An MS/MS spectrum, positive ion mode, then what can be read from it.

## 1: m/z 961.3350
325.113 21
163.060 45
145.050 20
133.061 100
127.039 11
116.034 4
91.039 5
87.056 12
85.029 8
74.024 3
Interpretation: Small ions: 87.056 C3H7N2O+, 85.029 C4H5O2+. tR 1.8 min.

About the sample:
Sample origin: Peperomia obtusifolia
Instrument: Orbitrap Fusion
Study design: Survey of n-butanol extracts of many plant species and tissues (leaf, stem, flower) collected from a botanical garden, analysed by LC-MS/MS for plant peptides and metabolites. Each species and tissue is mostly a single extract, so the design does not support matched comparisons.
Setting: botanical garden, adult live plants
Material: stem
Title: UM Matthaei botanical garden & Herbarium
Keywords: Plant peptides
